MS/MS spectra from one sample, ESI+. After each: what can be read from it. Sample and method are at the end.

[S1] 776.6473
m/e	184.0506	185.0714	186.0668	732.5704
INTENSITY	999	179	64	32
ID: Tentative composition C44H89NO7P+. What was isolated is the M+2 isotope of that ion. (p = 0.50). RT 23.2 min.

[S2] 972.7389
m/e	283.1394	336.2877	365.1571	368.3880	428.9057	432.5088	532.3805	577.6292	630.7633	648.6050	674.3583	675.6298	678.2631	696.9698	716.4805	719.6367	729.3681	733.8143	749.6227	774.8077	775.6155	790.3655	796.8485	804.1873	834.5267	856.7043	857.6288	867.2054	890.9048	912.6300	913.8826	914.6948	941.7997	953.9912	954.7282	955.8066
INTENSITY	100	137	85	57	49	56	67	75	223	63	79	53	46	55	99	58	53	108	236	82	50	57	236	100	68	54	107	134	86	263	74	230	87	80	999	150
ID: Likely the lipid Hex2Cer 42:2;O2 (C54H101NO13, [M+H]+). RT 23.2 min.

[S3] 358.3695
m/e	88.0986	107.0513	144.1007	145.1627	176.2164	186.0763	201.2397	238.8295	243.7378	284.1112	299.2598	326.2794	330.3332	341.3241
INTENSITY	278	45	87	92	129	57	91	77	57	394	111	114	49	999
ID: Tentative composition C22H48NO2+. RT 23.2 min.

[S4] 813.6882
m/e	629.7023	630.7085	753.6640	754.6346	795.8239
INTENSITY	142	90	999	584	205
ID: Ion formula C47H94N2O6P+; adduct and structure open. A better scan would help confirm this. RT 23.3 min.

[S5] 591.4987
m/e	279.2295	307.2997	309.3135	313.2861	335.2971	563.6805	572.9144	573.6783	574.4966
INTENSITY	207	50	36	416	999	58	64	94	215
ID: Tentative composition C35H68NaO5+. RT 23.4 min.
Peak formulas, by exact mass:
335.2971 = C22H39O2+

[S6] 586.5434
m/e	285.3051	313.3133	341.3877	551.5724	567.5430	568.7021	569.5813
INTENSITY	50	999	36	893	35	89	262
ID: Tentative composition C35H72NO5+. A better scan would help confirm this. Much of the strong signal is not assigned to this ion. RT 23.4 min.

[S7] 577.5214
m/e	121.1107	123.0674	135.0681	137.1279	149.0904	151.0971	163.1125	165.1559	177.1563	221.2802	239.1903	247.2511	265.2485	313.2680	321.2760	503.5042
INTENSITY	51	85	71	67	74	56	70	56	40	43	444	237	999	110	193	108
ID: Tentative composition C37H69O4+. A better scan would help confirm this. Much of the strong signal is not assigned to this ion. RT 23.4 min.

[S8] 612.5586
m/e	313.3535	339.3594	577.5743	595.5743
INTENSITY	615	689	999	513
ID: Ion formula C37H74NO5+; adduct and structure open. A better scan would help confirm this. Much of the strong signal is not assigned to this ion. RT 23.4 min.

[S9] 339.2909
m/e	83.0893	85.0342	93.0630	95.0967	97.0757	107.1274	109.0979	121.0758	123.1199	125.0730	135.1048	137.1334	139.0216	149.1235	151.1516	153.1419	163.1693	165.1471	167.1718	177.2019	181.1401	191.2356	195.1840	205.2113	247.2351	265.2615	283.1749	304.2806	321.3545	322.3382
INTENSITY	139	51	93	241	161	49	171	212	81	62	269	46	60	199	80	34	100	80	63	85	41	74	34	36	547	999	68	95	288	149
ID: Ion formula C21H39O3+; adduct and structure open. A better scan would help confirm this. Much of the strong signal is not assigned to this ion. RT 23.5 min.

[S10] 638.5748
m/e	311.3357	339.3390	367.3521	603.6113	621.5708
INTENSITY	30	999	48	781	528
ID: Tentative composition C39H76NO5+. A better scan would help confirm this. Much of the strong signal is not assigned to this ion. RT 23.5 min.

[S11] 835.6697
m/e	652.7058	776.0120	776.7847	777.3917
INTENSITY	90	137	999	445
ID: Ion formula C47H93N2NaO6P+; adduct and structure open. A better scan would help confirm this. Much of the strong signal is not assigned to this ion. RT 23.5 min.

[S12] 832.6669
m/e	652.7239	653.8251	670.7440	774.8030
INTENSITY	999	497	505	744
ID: Tentative composition C48H91NNaO8+. This ion alone may not settle the call. RT 23.6 min.

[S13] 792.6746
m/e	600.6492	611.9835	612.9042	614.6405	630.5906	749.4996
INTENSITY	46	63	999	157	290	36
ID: Tentative composition C48H90NO7+. A better scan would help confirm this. Much of the strong signal is not assigned to this ion. RT 23.6 min.

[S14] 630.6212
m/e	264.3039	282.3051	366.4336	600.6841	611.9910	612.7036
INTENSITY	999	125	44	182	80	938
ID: Ion formula C42H80NO2+; adduct and structure open. A better scan would help confirm this. Much of the strong signal is not assigned to this ion. RT 23.7 min.

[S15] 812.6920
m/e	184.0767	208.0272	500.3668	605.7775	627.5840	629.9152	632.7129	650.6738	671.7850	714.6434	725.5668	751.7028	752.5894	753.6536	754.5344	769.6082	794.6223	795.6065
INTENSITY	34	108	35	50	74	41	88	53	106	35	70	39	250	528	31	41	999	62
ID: Tentative composition C48H92NO8+. What was isolated is the M+2 isotope of that ion. RT 23.7 min.

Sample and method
Species: Homo sapiens
Acquired on: LTQ Orbitrap Velos
Material: cells
Strain: HEK293T
Treatment: viral protein orf10 plasmid
Time: 48 h
Study: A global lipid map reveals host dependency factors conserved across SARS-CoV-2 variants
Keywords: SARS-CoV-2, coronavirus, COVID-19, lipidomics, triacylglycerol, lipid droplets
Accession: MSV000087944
